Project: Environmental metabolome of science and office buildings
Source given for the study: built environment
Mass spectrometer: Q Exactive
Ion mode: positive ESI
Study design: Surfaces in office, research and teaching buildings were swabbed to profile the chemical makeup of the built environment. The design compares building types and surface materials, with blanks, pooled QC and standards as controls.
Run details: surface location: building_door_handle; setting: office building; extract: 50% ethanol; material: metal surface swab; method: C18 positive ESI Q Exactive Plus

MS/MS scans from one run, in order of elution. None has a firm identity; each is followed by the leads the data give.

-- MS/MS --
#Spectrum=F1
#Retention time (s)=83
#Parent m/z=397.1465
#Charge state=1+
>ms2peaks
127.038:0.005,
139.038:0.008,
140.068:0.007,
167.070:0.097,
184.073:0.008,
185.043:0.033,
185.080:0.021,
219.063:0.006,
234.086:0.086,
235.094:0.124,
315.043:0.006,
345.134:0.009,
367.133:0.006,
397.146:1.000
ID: Tentatively Dihydrosyringin, COc1cc(CCCO)cc(OC)c1OC1OC(CO)C(O)C(O)C1O or a related isomer (C17H26O9, [M+Na]+).
Possible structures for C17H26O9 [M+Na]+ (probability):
0.41 Dihydrosyringin, COc1cc(CCCO)cc(OC)c1OC1OC(CO)C(O)C(O)C1O
0.59 not listed
Peaks:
397.146 precursor
235.094 C11H16NaO4+ (C6H10O5 lost)
234.086 C11H15NaO4+•
219.063 C10H12NaO4+ (C7H14O5 lost)
185.080 C9H13O4+
185.043 C6H10NaO5+
167.070 C9H11O3+
139.038 C7H7O3+
127.038 C6H7O3+

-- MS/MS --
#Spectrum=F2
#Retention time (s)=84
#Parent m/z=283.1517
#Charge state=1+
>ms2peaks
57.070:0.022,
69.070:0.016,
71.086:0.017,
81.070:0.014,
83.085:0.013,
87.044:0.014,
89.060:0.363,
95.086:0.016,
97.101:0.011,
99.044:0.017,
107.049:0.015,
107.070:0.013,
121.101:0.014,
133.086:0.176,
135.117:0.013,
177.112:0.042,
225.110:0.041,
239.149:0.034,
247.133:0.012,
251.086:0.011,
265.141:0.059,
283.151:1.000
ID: Best ion formula, uncertain: C13H24NaO5+. The call may need more than this one scan.
Peaks:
283.151 precursor
265.141 C13H22NaO4+ (H2O lost)
225.110 C10H18NaO4+ (C3H6O lost)
177.112 C8H17O4+ (C5H7NaO lost)
133.086 C6H13O3+ (C7H11NaO2 lost)
107.049 C7H7O+ (C6H17NaO4 lost)
99.044 C5H7O2+ (C8H17NaO3 lost)
95.086 C7H11+ (C6H13NaO5 lost)
89.060 C4H9O2+ (C9H15NaO3 lost)
71.086 C5H11+
69.070 C5H9+
57.070 C4H9+

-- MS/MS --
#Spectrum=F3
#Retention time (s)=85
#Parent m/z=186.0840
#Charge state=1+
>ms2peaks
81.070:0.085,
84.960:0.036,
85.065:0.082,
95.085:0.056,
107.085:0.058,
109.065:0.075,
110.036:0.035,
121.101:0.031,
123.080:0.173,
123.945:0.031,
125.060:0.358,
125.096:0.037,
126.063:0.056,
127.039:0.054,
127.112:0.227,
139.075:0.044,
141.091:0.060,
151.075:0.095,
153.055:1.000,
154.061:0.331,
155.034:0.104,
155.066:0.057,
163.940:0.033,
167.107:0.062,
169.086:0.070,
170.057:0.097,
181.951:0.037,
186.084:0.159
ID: Likely formula C9H12O4 ([M+H]+, ion C9H13O4+). The selected precursor is its M+1 isotope peak.

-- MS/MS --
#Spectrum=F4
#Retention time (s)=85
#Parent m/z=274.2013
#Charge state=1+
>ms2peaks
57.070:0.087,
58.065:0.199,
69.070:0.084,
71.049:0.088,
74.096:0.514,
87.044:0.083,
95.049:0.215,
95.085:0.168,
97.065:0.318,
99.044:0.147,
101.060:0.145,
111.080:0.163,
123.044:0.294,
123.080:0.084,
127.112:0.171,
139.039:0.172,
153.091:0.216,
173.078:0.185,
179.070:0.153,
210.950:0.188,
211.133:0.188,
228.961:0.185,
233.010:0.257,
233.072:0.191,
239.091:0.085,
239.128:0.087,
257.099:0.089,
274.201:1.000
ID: Best ion formula, uncertain: C14H28NO4+.
Peaks:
274.201 precursor
211.133 C12H19O3+ (C2H9NO lost)
139.039 C7H7O3+ (C7H21NO lost)
127.112 C8H15O+ (C6H13NO3 lost)
123.080 C8H11O+ (C6H17NO3 lost)
123.044 C7H7O2+ (C7H21NO2 lost)
111.080 C7H11O+ (C7H17NO3 lost)
101.060 C5H9O2+ (C9H19NO2 lost)
99.044 C5H7O2+ (C9H21NO2 lost)
97.065 C6H9O+ (C8H19NO3 lost)
95.085 C7H11+ (C7H17NO4 lost)
95.049 C6H7O+ (C8H21NO3 lost)
87.044 C4H7O2+ (C10H21NO2 lost)
71.049 C4H7O+
69.070 C5H9+
57.070 C4H9+

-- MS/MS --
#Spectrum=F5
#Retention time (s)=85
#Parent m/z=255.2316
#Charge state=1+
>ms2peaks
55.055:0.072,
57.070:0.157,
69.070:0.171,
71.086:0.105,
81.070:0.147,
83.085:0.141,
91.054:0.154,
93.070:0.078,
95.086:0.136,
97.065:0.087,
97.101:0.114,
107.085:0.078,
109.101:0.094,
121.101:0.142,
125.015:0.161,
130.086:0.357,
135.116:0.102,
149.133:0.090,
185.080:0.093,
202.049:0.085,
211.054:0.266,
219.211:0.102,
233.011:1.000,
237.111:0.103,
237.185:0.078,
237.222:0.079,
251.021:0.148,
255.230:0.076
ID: Composition C16H31O2+; not identified further.

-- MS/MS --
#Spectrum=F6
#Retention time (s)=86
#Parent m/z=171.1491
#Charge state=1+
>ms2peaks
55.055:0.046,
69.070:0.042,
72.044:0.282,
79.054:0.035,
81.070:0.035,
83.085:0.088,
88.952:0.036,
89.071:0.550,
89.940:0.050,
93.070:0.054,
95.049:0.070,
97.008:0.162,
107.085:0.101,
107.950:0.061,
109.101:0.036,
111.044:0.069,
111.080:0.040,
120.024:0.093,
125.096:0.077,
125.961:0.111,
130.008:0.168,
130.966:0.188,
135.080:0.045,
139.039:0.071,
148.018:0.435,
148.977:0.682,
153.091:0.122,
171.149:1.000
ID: Composition C9H19N2O+; not identified further. This scan alone may not settle the call.

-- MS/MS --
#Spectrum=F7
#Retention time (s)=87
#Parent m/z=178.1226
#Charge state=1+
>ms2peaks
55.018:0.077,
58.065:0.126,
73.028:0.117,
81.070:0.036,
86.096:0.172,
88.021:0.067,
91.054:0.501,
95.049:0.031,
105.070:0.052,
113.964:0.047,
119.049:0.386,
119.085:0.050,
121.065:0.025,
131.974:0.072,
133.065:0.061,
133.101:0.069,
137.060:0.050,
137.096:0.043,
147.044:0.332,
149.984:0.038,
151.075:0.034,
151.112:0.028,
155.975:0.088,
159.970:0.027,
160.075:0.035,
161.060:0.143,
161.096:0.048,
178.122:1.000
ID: Likely formula C11H15NO ([M+H]+, ion C11H16NO+).
Peaks:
178.122 precursor
161.096 C11H13O+ (NH3 lost)
151.112 C10H15O+ (HCN lost)
137.096 C9H13O+ (C2H3N lost)
133.101 C10H13+ (CH3NO lost)
133.065 C9H9O+ (C2H7N lost)
121.065 C8H9O+ (C3H7N lost)
119.085 C9H11+ (C2H5NO lost)
119.049 C8H7O+ (C3H9N lost)
105.070 C8H9+ (C3H7NO lost)
95.049 C6H7O+ (C5H9N lost)
91.054 C7H7+ (C4H9NO lost)
86.096 C5H12N+ (C6H4O lost)
81.070 C6H9+ (C5H7NO lost)
58.065 C3H8N+ (C8H8O lost)
55.018 C3H3O+ (C8H13N lost)

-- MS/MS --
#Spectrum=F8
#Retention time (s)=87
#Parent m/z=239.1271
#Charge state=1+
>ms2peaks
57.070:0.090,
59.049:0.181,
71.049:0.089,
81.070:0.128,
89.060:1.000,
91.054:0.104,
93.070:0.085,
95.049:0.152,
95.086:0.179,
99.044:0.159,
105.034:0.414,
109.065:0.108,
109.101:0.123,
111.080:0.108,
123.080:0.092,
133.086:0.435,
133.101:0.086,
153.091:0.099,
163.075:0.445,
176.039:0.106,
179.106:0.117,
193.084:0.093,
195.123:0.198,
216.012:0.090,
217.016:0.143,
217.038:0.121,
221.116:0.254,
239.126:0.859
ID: Losses from the precursor: H2O to 221.116, C2H4O2 to 179.106. Ranked ion formulas (unconfirmed): C13H19O4+ (score 0.80, explains 78%). If right, neutral C13H18O4, [M+H]+. If C13H19O4+: fragment formulas: 221.116 C13H17O3+, 179.106 C11H15O2+, 163.075 C10H11O2+, 153.091 C9H13O2+, 133.101 C10H13+, 133.086 C6H13O3+, 123.080 C8H11O+, 111.080 C7H11O+, 109.101 C8H13+, 109.065 C7H9O+, 105.034 C7H5O+, 99.044 C5H7O2+, 95.086 C7H11+, 95.049 C6H7O+, 93.070 C7H9+, 91.054 C7H7+, 89.060 C4H9O2+, 81.070 C6H9+, 71.049 C4H7O+, 59.049 C3H7O+, 57.070 C4H9+.

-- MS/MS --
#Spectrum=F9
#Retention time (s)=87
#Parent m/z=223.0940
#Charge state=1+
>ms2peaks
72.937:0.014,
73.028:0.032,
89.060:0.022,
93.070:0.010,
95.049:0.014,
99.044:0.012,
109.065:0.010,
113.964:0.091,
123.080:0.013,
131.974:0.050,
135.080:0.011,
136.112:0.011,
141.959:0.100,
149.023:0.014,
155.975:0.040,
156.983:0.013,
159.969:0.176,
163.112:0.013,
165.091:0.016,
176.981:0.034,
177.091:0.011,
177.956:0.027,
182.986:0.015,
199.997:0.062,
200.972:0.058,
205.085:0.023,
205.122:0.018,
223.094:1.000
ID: Best ion formula, uncertain: C10H16NaO4+. Another ion of the same compound would help confirm this.

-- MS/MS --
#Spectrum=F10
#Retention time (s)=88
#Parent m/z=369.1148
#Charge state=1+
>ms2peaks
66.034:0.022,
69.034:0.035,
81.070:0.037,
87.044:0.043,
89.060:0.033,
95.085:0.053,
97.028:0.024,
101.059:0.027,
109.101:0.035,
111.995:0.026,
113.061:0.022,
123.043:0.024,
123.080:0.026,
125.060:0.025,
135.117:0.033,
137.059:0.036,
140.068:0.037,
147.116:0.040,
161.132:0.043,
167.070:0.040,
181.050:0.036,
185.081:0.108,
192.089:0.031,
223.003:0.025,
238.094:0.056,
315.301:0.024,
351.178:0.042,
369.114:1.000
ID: Best ion formula, uncertain: C15H22NaO9+. This scan alone may not settle the call.
Peaks:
369.114 precursor
185.081 C9H13O4+ (C6H9NaO5 lost)
181.050 C9H9O4+ (C6H13NaO5 lost)
167.070 C9H11O3+
161.132 C12H17+
147.116 C11H15+
137.059 C8H9O2+
135.117 C10H15+
125.060 C7H9O2+
123.080 C8H11O+
123.043 C7H7O2+
113.061 C6H9O2+
109.101 C8H13+
101.059 C5H9O2+
97.028 C5H5O2+
95.085 C7H11+
89.060 C4H9O2+
87.044 C4H7O2+
81.070 C6H9+
69.034 C4H5O+

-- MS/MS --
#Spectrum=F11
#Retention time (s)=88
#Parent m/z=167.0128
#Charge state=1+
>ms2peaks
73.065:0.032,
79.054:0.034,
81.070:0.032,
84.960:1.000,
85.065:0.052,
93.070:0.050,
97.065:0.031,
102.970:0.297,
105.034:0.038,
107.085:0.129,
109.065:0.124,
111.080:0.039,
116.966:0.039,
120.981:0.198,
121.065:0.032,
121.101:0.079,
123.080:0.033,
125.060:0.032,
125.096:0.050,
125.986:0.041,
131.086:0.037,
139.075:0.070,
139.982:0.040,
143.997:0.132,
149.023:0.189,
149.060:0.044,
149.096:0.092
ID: Reads as inorganic or metal-containing ion. This scan alone may not settle the call.

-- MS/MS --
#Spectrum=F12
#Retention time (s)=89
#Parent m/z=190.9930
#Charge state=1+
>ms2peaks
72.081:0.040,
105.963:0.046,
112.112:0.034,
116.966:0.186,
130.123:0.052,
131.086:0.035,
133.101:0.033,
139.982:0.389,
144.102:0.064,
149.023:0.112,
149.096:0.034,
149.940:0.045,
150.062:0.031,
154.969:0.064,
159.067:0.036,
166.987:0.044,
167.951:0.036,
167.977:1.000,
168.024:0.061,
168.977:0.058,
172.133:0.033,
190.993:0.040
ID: Reads as inorganic or metal-containing ion.

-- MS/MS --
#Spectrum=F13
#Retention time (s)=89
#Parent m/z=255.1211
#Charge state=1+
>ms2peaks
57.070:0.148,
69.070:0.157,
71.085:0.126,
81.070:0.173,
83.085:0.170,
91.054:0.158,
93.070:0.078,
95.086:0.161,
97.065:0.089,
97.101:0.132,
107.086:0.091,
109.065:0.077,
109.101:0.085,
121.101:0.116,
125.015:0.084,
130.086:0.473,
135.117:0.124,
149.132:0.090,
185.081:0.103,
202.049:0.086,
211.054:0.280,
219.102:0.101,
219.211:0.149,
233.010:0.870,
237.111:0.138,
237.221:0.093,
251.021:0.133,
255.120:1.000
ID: Losses from the precursor: H2O to 237.111. By mass alone: 149.132 C11H17+, 135.117 C10H15+, 130.086 C6H12NO2+, 121.101 C9H13+, 109.101 C8H13+, 109.065 C7H9O+, 107.086 C8H11+, 97.101 C7H13+, 97.065 C6H9O+, 95.086 C7H11+, 93.070 C7H9+, 91.054 C7H7+, 83.085 C6H11+, 81.070 C6H9+, 71.085 C5H11+, 69.070 C5H9+, 57.070 C4H9+. Often a marker: 91.054 (benzyl or tropylium); isomers are possible.

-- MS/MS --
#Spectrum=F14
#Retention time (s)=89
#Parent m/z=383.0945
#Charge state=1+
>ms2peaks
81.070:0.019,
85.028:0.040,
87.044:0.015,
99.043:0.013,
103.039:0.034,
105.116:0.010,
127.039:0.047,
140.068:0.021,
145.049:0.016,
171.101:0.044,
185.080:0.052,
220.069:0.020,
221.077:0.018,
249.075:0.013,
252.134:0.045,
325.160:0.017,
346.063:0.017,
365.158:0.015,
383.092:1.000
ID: By mass alone: 145.049 C6H9O4+, 127.039 C6H7O3+, 103.039 C4H7O3+, 87.044 C4H7O2+, 85.028 C4H5O2+, 81.070 C6H9+.

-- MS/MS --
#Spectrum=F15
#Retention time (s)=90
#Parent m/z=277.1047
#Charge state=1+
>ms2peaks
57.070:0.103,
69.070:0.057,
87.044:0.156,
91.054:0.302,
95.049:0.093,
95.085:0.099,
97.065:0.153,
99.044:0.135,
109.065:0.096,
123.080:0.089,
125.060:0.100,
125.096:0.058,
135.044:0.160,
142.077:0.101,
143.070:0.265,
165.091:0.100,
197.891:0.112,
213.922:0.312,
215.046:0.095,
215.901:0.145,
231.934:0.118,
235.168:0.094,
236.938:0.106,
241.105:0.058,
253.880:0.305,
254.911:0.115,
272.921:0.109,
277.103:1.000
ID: Likely formula C13H18O5 ([M+Na]+, ion C13H18NaO5+). This scan alone may not settle the call.
Peaks:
277.103 precursor
165.091 C10H13O2+ (C3H5NaO3 lost)
143.070 C7H11O3+ (C6H7NaO2 lost)
142.077 C11H10+•
135.044 C8H7O2+ (C5H11NaO3 lost)
125.060 C7H9O2+ (C6H9NaO3 lost)
123.080 C8H11O+ (C5H7NaO4 lost)
109.065 C7H9O+ (C6H9NaO4 lost)
99.044 C5H7O2+ (C8H11NaO3 lost)
97.065 C6H9O+ (C7H9NaO4 lost)
95.085 C7H11+ (C6H7NaO5 lost)
95.049 C6H7O+ (C7H11NaO4 lost)
91.054 C7H7+ (C6H11NaO5 lost)
87.044 C4H7O2+ (C9H11NaO3 lost)
69.070 C5H9+
57.070 C4H9+

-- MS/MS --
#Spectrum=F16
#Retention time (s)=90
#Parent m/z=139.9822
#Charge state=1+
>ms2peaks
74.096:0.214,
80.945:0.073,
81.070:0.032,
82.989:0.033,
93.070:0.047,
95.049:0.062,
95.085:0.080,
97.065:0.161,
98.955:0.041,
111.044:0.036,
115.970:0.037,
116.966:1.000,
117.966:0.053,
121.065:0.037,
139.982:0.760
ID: No annotation.

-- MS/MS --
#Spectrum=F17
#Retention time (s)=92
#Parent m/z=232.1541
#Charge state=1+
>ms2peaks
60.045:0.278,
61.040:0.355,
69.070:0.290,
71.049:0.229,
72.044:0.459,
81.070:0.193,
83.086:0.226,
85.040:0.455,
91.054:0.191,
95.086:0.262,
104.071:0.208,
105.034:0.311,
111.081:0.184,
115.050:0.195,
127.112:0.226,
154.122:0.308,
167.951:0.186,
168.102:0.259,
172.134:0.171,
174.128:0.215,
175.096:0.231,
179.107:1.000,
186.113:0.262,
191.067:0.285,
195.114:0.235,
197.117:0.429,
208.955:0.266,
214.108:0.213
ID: Best ion formula, uncertain: C11H22NO4+.
Peaks:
197.117 C11H17O3+ (H2O + NH3 lost)
186.113 C9H16NO3+ (C2H6O lost)
179.107 C11H15O2+ (2 H2O + NH3 lost)
175.096 C8H15O4+ (C3H7N lost)
172.134 C9H18NO2+ (C2H4O2 lost)
168.102 C9H14NO2+ (C2H8O2 lost)
154.122 C9H16NO+ (C2H6O3 lost)
127.112 C8H15O+ (C3H7NO3 lost)
111.081 C7H11O+ (C4H11NO3 lost)
105.034 C7H5O+ (C4H17NO3 lost)
95.086 C7H11+ (C4H11NO4 lost)
91.054 C7H7+ (C4H15NO4 lost)
83.086 C6H11+ (C5H11NO4 lost)
81.070 C6H9+ (C5H13NO4 lost)
71.049 C4H7O+ (C7H15NO3 lost)
69.070 C5H9+ (C6H13NO4 lost)

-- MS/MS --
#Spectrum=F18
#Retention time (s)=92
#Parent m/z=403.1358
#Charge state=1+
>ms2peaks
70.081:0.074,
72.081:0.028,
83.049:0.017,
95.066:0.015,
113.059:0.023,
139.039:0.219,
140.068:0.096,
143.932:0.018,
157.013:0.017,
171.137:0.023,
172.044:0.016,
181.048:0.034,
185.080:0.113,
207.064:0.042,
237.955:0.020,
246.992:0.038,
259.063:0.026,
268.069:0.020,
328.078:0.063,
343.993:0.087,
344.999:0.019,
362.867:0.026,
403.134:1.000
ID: Best ion formula, uncertain: C19H24NaO8+.

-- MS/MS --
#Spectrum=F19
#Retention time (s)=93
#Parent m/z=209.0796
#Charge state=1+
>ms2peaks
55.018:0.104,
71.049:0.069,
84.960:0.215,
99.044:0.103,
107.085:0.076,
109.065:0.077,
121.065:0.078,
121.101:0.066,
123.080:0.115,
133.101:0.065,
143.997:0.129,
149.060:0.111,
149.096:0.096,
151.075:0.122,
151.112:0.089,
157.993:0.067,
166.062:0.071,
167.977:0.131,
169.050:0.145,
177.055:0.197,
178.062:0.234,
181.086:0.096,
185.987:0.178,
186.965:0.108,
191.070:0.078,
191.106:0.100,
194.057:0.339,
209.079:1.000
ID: Losses from the precursor: CO to 181.086, CH4O to 177.055, C2H4O2 to 149.060, C3H2O3 to 123.080. By mass alone: 169.050 C8H9O4+, 151.075 C9H11O2+, 149.096 C10H13O+, 133.101 C10H13+, 123.080 C8H11O+, 121.101 C9H13+, 121.065 C8H9O+, 109.065 C7H9O+, 107.085 C8H11+, 99.044 C5H7O2+, 71.049 C4H7O+, 55.018 C3H3O+.
